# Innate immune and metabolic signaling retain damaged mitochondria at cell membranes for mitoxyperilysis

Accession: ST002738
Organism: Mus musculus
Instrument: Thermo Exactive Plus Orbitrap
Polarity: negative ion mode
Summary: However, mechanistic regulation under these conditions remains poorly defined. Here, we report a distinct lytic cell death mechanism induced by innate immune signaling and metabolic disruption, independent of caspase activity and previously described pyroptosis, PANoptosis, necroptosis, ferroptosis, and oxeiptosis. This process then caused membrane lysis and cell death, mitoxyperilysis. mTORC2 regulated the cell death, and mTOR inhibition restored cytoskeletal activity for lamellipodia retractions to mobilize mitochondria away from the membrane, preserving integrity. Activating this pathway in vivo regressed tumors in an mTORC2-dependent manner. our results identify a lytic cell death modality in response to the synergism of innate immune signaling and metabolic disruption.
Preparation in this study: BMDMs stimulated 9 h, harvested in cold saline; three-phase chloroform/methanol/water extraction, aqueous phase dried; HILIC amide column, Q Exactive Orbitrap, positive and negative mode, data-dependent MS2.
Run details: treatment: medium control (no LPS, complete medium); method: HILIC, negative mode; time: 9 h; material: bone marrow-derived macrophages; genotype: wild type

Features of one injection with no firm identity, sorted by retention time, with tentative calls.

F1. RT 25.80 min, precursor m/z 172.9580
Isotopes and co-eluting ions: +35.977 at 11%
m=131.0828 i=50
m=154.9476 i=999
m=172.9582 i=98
Likely inorganic or metal-containing ion.

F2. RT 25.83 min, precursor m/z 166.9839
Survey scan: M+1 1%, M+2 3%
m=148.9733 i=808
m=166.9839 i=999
Probably not a sample metabolite as such: iron adduct ion, FeC3H11O2S-. This scan alone may not settle the call.

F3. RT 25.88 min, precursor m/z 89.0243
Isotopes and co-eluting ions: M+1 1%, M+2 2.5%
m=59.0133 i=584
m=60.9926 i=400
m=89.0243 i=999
Ion formula probably C3H5O3-.
Annotated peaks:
- m/z 89.0243 C3H5O3- precursor
- m/z 60.9926 CHO3-
- m/z 59.0133 C2H3O2-

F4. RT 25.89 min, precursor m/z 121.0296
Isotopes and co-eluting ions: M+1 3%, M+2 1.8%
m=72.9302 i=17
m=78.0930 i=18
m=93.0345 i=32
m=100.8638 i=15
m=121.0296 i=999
Ion C7H5O2-, likely [M-H]- of C7H6O2; structure open.

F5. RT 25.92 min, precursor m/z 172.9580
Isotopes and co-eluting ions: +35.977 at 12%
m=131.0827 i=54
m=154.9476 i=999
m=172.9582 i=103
Likely inorganic or metal-containing ion.

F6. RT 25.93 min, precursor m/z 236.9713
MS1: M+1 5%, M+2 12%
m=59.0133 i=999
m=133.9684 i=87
Ranked ion formulas (unconfirmed): C6H5O8S- 0.67. If right, neutral C6H6O8S, [M-H]-. Low-mass fragments fit 59.0133 C2H3O2-.

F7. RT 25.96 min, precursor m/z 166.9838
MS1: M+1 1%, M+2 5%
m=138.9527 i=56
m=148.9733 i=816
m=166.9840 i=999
Probably not a sample metabolite as such: iron adduct ion, FeC3H11O2S-.

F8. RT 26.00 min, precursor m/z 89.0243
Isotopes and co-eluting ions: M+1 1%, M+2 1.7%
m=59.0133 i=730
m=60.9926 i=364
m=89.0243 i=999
Ion formula probably C3H5O3-.
Structure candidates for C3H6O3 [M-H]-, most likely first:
- Methoxyacetic acid, COCC(=O)O, p=0.04
- oxetane-2,2-diol, OC1(O)CCO1, p=0.04
- 2-methyloxirane-2,3-diol, CC1(O)OC1O, p=0.03
- none of these, p=0.89
Annotated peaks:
- m/z 89.0243 C3H5O3- precursor
- m/z 60.9926 CHO3-
- m/z 59.0133 C2H3O2-

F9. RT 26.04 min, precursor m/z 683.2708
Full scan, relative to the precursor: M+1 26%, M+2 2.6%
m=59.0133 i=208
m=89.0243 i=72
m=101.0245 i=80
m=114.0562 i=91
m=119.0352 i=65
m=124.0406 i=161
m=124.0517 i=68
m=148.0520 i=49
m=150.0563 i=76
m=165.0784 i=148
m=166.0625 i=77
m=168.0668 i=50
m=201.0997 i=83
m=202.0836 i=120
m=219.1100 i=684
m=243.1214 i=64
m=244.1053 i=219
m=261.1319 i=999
Low-mass fragments fit 168.0668 C8H10NO3-, 124.0517 C5H6N3O-, 124.0406 C6H6NO2-, 119.0352 C4H7O4-, 114.0562 C5H8NO2-, 101.0245 C4H5O3-, 89.0243 C3H5O3-, 59.0133 C2H3O2-.

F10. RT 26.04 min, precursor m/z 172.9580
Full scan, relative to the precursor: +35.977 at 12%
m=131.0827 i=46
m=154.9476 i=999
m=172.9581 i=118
Likely inorganic or metal-containing ion.

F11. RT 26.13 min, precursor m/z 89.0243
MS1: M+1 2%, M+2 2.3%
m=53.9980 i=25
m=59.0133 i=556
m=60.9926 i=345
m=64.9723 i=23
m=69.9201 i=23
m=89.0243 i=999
Ion formula probably C3H5O3-.
Structure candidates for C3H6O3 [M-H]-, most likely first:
- Methoxyacetic acid, COCC(=O)O, p=0.04
- oxetane-2,2-diol, OC1(O)CCO1, p=0.04
- 2-methyloxirane-2,3-diol, CC1(O)OC1O, p=0.03
- none of these, p=0.89
Annotated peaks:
- m/z 89.0243 C3H5O3- precursor
- m/z 60.9926 CHO3-
- m/z 59.0133 C2H3O2-

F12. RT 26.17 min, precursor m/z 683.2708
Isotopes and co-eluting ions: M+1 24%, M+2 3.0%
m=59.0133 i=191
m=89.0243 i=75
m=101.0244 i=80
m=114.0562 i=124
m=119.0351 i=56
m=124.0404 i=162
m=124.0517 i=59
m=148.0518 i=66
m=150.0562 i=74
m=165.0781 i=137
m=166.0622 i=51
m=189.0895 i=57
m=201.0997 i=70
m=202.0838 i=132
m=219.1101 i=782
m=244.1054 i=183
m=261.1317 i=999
Low-mass fragments fit 124.0517 C5H6N3O-, 124.0404 C6H6NO2-, 119.0351 C4H7O4-, 114.0562 C5H8NO2-, 101.0244 C4H5O3-, 89.0243 C3H5O3-.

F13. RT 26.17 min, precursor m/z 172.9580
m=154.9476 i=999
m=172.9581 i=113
Likely inorganic or metal-containing ion.

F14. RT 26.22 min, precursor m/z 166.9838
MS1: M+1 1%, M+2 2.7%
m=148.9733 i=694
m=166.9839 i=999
Probably not a sample metabolite as such: iron adduct ion, FeC3H11O2S-.

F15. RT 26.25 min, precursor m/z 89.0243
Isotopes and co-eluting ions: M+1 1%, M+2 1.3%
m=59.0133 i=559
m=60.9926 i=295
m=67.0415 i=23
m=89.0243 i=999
Ion formula probably C3H5O3-.
Annotated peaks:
- m/z 89.0243 C3H5O3- precursor
- m/z 60.9926 CHO3-
- m/z 59.0133 C2H3O2-
